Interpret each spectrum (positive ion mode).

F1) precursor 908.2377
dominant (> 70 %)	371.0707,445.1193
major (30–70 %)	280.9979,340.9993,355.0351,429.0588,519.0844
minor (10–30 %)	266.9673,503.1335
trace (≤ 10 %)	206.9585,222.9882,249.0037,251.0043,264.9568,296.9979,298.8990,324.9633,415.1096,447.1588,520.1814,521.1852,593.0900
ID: Likely siloxane background ion. This scan alone may not settle the call. (p = 0.93). tR 58.3 min.

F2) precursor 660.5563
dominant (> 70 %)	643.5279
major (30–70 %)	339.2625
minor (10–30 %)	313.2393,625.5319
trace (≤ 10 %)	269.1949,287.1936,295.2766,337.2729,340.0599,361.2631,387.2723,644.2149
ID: Best ion formula, uncertain: C41H74NO5+. (p = 0.71). tR 58.0 min.
Peak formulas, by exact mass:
  313.2393 = C21H31NO+•
  643.5279 = C41H71O5+ (NH3 lost)
Candidates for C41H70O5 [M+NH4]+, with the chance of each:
  CCCCCCCC=CCCCCCCCC(=O)OC1CCC2(C)C(CCC3C2CC(O)C2(C)C(C(C)CCC(=O)O)CCC32)C1 (10%)
  other (90%)

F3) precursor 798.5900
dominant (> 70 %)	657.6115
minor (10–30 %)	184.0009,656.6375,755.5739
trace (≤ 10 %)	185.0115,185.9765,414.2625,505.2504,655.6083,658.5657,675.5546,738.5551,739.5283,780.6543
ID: Best ion formula, uncertain: C45H83NO8P+. What was isolated is the M+2 isotope of that ion. (p = 0.52). tR 58.0 min.

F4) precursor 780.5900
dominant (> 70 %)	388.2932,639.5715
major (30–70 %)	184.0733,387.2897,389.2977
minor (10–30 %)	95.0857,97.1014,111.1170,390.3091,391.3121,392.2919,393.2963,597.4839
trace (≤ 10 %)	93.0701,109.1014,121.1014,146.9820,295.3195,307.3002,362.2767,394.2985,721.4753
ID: Best ion formula, uncertain: C45H83NO7P+. This scan alone may not settle the call. (p = 0.67). tR 58.0 min.
Peak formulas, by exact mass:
  93.0701 = C7H9+
  95.0857 = C7H11+
  97.1014 = C7H13+
  109.1014 = C8H13+
  111.1170 = C8H15+
  121.1014 = C9H13+
  184.0733 = C5H15NO4P+
  307.3002 = C21H39O+
  387.2897 = C25H39O3+
  392.2919 = C20H43NO4P+
  597.4839 = C32H70O7P+
  639.5715 = C43H75O3+

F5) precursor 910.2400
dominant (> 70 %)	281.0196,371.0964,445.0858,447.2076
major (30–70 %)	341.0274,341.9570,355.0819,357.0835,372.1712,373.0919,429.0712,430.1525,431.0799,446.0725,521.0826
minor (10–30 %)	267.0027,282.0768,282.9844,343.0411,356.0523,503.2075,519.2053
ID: Likely siloxane background ion. This scan alone may not settle the call. (p = 0.93). tR 58.3 min.

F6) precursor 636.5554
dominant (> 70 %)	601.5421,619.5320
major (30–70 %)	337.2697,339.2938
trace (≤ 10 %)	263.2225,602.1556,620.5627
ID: Best ion formula, uncertain: C39H74NO5+. (p = 0.82). tR 58.3 min.
Peak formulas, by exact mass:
  339.2938 = C24H37N+•
  601.5421 = C39H71NO3+•
  619.5320 = C39H71O5+ (NH3 lost)

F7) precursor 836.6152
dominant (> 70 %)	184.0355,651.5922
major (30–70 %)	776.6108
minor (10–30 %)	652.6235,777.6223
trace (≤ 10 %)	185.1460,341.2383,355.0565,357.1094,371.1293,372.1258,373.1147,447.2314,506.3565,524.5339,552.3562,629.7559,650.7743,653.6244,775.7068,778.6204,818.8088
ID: Probably PC 38:2, C46H88NO8P, as [M+Na]+. Another ion of the same compound would help confirm this. (p = 0.73). tR 57.9 min.
Peak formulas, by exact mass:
  652.6235 = C41H82NO4+

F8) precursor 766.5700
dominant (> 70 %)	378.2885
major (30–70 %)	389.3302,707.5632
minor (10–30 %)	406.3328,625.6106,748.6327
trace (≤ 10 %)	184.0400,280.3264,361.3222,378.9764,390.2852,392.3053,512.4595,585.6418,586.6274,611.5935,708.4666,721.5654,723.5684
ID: Best ion formula, uncertain: C44H81NO7P+. (p = 0.83). tR 58.2 min.
Peak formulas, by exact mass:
  184.0400 = C11H6NO2+
  389.3302 = C25H43NO2+•
  406.3328 = C25H44NO3+
  707.5632 = C42H78NO5P+•
  723.5684 = C43H80O6P+ (HNCO lost)

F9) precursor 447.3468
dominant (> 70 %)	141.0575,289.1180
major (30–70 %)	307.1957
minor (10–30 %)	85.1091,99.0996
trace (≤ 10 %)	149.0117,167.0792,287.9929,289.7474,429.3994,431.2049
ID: Best ion formula, uncertain: C28H47O4+. This scan alone may not settle the call. Some main peaks are unassigned, so the spectrum may be mixed. tR 58.1 min.

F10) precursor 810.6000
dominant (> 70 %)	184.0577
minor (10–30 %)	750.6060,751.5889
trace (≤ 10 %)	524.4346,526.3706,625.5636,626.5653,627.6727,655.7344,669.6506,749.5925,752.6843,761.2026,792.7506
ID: Best ion formula, uncertain: C46H85NO8P+. This scan alone may not settle the call. tR 58.4 min.

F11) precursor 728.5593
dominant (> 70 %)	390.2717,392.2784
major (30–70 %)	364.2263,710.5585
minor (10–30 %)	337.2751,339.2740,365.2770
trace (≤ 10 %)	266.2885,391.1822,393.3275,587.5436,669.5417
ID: Best ion formula, uncertain: C41H79NO7P+. tR 58.3 min.

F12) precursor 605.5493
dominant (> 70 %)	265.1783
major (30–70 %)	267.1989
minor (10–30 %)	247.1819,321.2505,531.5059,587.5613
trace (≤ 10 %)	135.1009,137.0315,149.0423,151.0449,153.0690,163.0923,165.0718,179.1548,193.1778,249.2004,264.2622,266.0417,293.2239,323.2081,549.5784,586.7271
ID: The ion is C39H73O4+. This scan alone may not settle the call. tR 58.2 min.

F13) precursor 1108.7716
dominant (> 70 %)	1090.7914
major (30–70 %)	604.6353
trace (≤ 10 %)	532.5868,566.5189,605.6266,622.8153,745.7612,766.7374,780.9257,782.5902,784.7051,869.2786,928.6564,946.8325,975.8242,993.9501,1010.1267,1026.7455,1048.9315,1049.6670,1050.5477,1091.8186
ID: Best ion formula, uncertain: C58H110NO18+. This scan alone may not settle the call. Some main peaks are unassigned, so the spectrum may be mixed. tR 58.2 min.

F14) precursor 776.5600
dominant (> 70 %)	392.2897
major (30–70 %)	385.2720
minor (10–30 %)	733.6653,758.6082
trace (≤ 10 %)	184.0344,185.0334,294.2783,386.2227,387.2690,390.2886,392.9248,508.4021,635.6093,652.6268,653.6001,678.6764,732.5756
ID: Best ion formula, uncertain: C45H79NO7P+. tR 58.4 min.

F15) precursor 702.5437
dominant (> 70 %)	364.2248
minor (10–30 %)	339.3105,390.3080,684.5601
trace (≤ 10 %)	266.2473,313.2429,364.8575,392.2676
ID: C39H77NO7P+; most likely C39H76NO7P as [M+H]+. No structure assigned. This scan alone may not settle the call. (p = 0.92). tR 58.1 min.
Peak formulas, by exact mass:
  364.2248 = C17H35NO5P+

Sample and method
Organism or sample type: Mus musculus
MS platform: LTQ Orbitrap Velos
Material: lung
Method: lipidomics LC-MS/MS positive mode, LTQ Orbitrap Velos
Time: 4 days
Study: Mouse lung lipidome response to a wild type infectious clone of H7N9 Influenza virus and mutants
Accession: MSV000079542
